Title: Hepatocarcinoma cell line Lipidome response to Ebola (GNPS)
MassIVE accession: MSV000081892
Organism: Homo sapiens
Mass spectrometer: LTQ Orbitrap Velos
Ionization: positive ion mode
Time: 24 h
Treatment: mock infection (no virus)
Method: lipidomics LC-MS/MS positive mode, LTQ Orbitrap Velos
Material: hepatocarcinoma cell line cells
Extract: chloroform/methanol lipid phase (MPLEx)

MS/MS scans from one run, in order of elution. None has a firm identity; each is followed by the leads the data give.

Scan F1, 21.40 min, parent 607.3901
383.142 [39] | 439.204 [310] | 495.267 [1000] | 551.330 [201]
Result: Fragment formulas: 495.267 C30H40O4P+, 439.204 C26H32O4P+. C38H56O4P+; most likely C38H55O4P as [M+H]+. No structure assigned. Likely class: Organic phosphoric acids and derivatives.
Chance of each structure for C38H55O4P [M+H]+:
CC(C)(C)c1ccc(OP(=O)(Oc2ccc(C(C)(C)C)cc2C(C)(C)C)Oc2ccc(C(C)(C)C)cc2C(C)(C)C)cc1 (in silico) 16%
(2-tert-butylphenyl) bis(2,4-ditert-butylphenyl) phosphate, CC(C)(C)c1ccc(OP(=O)(Oc2ccccc2C(C)(C)C)Oc2ccc(C(C)(C)C)cc2C(C)(C)C)c(C(C)(C)C)c1 4%
other 80%

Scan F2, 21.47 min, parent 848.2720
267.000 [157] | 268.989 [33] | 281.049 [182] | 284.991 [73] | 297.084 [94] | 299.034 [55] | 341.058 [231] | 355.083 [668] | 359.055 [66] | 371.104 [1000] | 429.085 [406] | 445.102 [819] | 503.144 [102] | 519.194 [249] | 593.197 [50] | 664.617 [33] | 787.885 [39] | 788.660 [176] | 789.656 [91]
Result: Likely siloxane background ion. A better scan would help confirm this.

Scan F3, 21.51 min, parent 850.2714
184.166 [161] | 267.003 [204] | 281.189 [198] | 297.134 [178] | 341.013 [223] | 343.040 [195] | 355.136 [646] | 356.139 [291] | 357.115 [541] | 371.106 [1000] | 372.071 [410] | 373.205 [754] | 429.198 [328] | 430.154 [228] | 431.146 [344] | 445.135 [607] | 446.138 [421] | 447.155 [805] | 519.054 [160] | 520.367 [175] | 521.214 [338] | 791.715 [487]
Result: Likely siloxane background ion. A better scan would help confirm this.

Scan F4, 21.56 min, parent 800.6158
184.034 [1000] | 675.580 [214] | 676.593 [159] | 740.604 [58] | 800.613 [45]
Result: Ion formula probably C45H87NO8P+.

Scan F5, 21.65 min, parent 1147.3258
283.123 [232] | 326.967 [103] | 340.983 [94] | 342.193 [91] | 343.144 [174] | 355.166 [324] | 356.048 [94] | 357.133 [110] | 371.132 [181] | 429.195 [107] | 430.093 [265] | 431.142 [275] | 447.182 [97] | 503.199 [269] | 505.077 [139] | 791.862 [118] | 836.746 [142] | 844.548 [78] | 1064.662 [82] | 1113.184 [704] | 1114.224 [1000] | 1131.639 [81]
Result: Ion formula probably C54H60NaO26+. Some main peaks are unassigned, so the spectrum may be mixed.

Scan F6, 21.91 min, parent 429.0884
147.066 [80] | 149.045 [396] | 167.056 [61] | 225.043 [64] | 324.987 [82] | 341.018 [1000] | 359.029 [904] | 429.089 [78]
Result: Likely siloxane background ion.

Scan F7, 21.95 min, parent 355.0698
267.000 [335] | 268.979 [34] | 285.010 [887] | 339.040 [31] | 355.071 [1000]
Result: Likely siloxane background ion.

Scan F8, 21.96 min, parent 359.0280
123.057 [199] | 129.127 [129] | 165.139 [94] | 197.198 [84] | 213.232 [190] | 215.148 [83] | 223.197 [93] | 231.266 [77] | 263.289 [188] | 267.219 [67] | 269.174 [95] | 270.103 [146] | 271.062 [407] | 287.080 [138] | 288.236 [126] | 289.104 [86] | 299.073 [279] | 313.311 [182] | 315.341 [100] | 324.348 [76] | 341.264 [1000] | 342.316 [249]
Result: Small ions: 129.127 C8H17O+.
